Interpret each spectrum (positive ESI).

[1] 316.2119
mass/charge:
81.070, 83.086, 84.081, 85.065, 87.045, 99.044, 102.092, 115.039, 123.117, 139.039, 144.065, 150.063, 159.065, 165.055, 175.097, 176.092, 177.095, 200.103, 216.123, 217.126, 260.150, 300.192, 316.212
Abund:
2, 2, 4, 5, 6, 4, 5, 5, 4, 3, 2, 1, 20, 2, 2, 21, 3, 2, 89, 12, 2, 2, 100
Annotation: [M+H]+ of C16H29NO5; best candidate, uncertain: COC(=O)CCC(=O)OCCN1C(C)(C)CC(O)CC1(C)C. Estimated probability 0.65. Observed at 1.4 min.
Assigned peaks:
- 316.212: precursor
- 216.123: C10H18NO4+ (C6H12O lost)
- 176.092: C7H14NO4+ (C9H16O lost)
- 159.065: C7H11O4+ (C9H19NO lost)
- 123.117: C9H15+ (C7H15NO5 lost)
- 115.039: C5H7O3+
- 102.092: C5H12NO+
- 99.044: C5H7O2+
- 87.045: C4H7O2+
- 85.065: C5H9O+
- 84.081: C5H10N+
Structure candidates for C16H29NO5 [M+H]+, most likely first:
- COC(=O)CCC(=O)OCCN1C(C)(C)CC(O)CC1(C)C, p=65%
- C=C(CC(=O)OC)OOCCN1C(C)(C)CC(O)CC1(C)C, p=6%
- COC(=O)CCC(=O)OCCN1C(C)(C)CCC(O)C1(C)C, p=3%
- other, p=26%

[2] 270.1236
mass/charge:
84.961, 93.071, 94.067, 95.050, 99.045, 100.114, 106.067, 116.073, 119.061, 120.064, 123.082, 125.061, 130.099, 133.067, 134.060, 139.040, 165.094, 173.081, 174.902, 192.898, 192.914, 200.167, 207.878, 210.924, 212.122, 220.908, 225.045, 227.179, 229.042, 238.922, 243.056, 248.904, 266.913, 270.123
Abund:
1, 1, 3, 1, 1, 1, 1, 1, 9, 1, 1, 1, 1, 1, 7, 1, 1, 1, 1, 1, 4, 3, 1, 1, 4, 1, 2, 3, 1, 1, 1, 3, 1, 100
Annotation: Likely formula C15H15N3O2 ([M+H]+, ion C15H16N3O2+). Observed at 1.3 min.

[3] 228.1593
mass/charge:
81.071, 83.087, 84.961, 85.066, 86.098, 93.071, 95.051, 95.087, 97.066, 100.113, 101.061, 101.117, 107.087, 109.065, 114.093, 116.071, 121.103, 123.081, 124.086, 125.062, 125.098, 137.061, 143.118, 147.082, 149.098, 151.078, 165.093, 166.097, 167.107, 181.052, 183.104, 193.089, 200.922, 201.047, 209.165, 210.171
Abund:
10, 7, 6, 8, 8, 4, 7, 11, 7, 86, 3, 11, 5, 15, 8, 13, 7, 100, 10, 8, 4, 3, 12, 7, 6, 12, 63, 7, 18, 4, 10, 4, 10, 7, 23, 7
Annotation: The ion is C12H22NO3+. A better scan would help confirm this. Estimated probability 0.98. Observed at 1.4 min.
Assigned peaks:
- 167.107: C10H15O2+ (C2H7NO lost)
- 109.065: C7H9O+ (C5H13NO2 lost)
- 107.087: C8H11+ (C4H11NO3 lost)

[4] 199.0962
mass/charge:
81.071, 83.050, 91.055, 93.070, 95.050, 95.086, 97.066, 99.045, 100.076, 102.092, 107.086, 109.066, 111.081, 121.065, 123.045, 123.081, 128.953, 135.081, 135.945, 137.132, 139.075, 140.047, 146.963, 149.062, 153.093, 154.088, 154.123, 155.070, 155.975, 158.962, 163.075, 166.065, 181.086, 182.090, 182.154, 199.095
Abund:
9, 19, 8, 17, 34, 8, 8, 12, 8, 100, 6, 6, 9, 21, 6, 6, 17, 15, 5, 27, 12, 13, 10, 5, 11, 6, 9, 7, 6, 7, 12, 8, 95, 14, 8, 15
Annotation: Likely formula C10H14O4 ([M+H]+, ion C10H15O4+). Estimated probability 0.92. Observed at 1.3 min.
Assigned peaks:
- 199.095: precursor
- 181.086: C10H13O3+ (H2O lost)
- 163.075: C10H11O2+ (2 H2O lost)
- 155.070: C8H11O3+ (C2H4O lost)
- 140.047: C7H8O3+•
- 139.075: C8H11O2+ (C2H4O2 lost)
- 123.045: C7H7O2+ (C3H8O2 lost)
- 121.065: C8H9O+ (C2H6O3 lost)
- 111.081: C7H11O+ (C3H4O3 lost)
- 107.086: C8H11+ (C2H4O4 lost)
- 99.045: C5H7O2+ (C5H8O2 lost)
- 95.086: C7H11+ (C3H4O4 lost)
- 95.050: C6H7O+ (C4H8O3 lost)
- 93.070: C7H9+ (C3H6O4 lost)
- 91.055: C7H7+ (C3H8O4 lost)
- 83.050: C5H7O+ (C5H8O3 lost)

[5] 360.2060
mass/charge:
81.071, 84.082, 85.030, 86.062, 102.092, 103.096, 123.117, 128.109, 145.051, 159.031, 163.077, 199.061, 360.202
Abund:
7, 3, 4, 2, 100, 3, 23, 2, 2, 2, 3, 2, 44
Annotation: Low-mass fragments fit 123.117 C9H15+, 102.092 C5H12NO+. Observed at 1.3 min.

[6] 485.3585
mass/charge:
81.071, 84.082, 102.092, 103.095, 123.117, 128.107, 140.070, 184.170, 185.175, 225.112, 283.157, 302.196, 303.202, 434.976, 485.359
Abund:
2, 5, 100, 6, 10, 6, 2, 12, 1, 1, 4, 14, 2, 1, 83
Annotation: [M+H]+ of C26H48N2O6, probably CC1(C)CC(OC(=O)CCC(=O)OC2CC(C)(C)N(CCO)C(C)(C)C2)CC(C)(C)N1CCO. Likely class: Piperidines. Estimated probability 0.72. Observed at 1.4 min.
Assigned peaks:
- 485.359: precursor
- 302.196: C15H28NO5+ from *OC(=O)CCC(=O)OC1CC(C)(C)N(CCO)C(C)(C)C1
- 184.170: C11H22NO+ from *C1CC(C)(C)N(CCO)C(C)(C)C1
- 128.107: C7H14NO+
- 123.117: C9H15+
- 102.092: C5H12NO+
Structure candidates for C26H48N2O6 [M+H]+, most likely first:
- CC1(C)CC(OC(=O)CCC(=O)OC2CC(C)(C)N(CCO)C(C)(C)C2)CC(C)(C)N1CCO, p=72%
- CCON1C(C)(C)CC(OC(=O)CCC(=O)OC2CC(C)(C)N(OCC)C(C)(C)C2)CC1(C)C, p=4%
- other, p=24%

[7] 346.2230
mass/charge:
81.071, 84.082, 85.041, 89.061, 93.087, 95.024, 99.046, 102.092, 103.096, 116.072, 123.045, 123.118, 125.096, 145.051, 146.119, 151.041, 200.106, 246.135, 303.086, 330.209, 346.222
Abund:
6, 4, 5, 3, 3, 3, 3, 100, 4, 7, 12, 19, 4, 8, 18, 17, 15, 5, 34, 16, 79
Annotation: The ion is C17H32NO6+. A better scan would help confirm this. Observed at 1.4 min.

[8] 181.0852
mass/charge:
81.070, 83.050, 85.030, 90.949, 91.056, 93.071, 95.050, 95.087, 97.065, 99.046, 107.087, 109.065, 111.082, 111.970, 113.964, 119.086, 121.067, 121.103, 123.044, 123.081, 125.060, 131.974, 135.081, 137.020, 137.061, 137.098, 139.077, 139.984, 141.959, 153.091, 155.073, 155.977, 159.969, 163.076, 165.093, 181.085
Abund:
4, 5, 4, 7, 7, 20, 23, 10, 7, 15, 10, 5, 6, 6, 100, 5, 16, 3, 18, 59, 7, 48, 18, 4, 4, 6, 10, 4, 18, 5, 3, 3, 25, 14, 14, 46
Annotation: Tentative composition C10H13O3+. A better scan would help confirm this. Much of the strong signal is not assigned to this ion. Observed at 1.3 min.

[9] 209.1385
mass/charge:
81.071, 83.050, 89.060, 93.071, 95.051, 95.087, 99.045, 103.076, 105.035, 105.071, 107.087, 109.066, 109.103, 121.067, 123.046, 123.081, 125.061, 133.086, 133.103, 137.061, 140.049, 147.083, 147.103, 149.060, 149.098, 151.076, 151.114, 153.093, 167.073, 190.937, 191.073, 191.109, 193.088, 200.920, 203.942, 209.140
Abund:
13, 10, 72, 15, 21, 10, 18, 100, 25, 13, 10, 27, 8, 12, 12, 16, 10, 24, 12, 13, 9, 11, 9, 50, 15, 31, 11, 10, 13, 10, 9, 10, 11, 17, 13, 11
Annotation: The ion is C9H21O5+. A better scan would help confirm this. Much of the strong signal is not assigned to this ion. Observed at 1.3 min.

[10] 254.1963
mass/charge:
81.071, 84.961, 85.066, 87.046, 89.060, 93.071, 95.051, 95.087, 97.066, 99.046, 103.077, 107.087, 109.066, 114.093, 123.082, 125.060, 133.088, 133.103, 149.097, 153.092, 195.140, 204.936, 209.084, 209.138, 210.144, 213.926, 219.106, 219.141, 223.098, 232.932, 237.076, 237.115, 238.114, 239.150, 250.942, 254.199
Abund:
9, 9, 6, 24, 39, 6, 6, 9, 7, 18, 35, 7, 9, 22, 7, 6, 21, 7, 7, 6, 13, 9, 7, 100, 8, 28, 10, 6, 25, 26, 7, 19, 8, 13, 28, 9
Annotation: Tentative composition C11H28NO5+. A better scan would help confirm this. Much of the strong signal is not assigned to this ion. Observed at 1.3 min.

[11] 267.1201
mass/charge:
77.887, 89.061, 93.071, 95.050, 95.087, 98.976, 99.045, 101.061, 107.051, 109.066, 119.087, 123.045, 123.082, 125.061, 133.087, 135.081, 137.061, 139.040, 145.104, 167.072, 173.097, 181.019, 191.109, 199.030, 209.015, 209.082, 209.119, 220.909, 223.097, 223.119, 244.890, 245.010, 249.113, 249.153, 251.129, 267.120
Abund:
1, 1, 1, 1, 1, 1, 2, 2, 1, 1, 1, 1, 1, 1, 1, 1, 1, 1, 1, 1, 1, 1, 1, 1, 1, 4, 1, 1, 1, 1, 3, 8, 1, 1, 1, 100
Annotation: Tentative composition C12H20NaO5+. A better scan would help confirm this. Observed at 1.3 min.

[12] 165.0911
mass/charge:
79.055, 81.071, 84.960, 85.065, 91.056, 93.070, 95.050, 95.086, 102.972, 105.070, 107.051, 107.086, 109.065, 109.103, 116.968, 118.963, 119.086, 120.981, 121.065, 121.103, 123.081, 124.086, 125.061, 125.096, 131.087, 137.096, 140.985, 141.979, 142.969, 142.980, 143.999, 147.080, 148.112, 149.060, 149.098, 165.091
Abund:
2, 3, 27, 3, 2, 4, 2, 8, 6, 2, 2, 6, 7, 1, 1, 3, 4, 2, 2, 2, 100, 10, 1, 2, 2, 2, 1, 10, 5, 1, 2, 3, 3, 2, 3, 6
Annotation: Likely formula C10H12O2 ([M+H]+, ion C10H13O2+). Estimated probability 0.83. Observed at 1.3 min.
Assigned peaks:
- 165.091: precursor
- 119.086: C9H11+ (CH2O2 lost)
- 109.065: C7H9O+ (C3H4O lost)
- 107.086: C8H11+ (C2H2O2 lost)
- 95.086: C7H11+ (C3H2O2 lost)

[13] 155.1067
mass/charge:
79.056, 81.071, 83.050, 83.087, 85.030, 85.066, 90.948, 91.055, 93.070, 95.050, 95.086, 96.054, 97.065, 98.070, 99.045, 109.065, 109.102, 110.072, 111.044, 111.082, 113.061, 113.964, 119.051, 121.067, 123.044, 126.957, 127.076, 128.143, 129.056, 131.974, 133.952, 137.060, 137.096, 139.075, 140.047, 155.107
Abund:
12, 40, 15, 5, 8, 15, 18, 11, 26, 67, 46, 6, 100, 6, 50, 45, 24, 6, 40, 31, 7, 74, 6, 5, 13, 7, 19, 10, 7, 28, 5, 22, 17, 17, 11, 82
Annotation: Likely formula C9H14O2 ([M+H]+, ion C9H15O2+). Estimated probability 0.84. Observed at 1.4 min.
Assigned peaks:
- 155.107: precursor
- 139.075: C8H11O2+ (CH4 lost)
- 137.096: C9H13O+ (H2O lost)
- 127.076: C7H11O2+ (C2H4 lost)
- 111.044: C6H7O2+ (C3H8 lost)
- 109.102: C8H13+ (CH2O2 lost)
- 109.065: C7H9O+ (C2H6O lost)
- 99.045: C5H7O2+ (C4H8 lost)
- 97.065: C6H9O+ (C3H6O lost)
- 95.086: C7H11+ (C2H4O2 lost)
- 95.050: C6H7O+ (C3H8O lost)
- 93.070: C7H9+ (C2H6O2 lost)
- 91.055: C7H7+ (C2H8O2 lost)
- 83.050: C5H7O+ (C4H8O lost)
- 81.071: C6H9+ (C3H6O2 lost)

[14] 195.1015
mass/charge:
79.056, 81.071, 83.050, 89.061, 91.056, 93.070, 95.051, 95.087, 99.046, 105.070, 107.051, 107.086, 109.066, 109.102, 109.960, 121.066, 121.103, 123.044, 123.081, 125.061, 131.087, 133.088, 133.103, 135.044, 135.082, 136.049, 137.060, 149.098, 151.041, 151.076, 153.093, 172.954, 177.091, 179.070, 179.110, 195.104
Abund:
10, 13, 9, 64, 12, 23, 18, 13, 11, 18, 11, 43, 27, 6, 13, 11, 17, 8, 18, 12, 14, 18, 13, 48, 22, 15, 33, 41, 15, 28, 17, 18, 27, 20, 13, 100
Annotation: Neutral losses: H2O to 177.091. Low-mass fragments fit 107.086 C8H11+, 105.070 C8H9+, 93.070 C7H9+. Observed at 1.3 min.

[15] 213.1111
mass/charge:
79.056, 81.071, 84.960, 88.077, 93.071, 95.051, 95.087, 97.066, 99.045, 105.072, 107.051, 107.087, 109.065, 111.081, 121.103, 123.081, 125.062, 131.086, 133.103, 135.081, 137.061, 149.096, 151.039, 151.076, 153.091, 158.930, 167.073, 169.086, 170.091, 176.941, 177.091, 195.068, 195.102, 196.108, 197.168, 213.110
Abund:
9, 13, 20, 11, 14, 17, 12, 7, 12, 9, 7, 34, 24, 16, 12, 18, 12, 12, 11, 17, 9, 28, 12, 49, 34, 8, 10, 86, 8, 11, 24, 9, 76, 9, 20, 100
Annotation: Neutral losses: H2O to 195.102, 2 H2O to 177.091, C2H4O2 to 153.091, CH2O2 + H2O to 149.096. Low-mass fragments fit 149.096 C10H13O+, 111.081 C7H11O+, 109.065 C7H9O+, 99.045 C5H7O2+, 81.071 C6H9+. Observed at 1.4 min.

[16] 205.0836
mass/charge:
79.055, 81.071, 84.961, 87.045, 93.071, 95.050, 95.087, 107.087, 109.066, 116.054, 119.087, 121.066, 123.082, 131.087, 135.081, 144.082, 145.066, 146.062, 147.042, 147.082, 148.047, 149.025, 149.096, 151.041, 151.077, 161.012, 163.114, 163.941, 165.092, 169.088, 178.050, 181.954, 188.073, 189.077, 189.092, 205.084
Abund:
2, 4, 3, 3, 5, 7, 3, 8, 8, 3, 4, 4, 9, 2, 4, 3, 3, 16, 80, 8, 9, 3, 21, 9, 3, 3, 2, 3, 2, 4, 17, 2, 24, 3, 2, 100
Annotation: Likely formula C10H14O3 ([M+Na]+, ion C10H14NaO3+). This ion alone may not settle the call. Estimated probability 0.75. Observed at 1.3 min.
Assigned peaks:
- 205.084: precursor
- 147.042: C7H8NaO2+ (C3H6O lost)

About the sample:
Source given for the study: environmental samples
Acquired on: Q Exactive
Preparation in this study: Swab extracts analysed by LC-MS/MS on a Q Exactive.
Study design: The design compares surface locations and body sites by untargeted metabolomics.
Sample metadata: material: car surface swab; area: driver
Project: MS Human habitat Group 3
Accession: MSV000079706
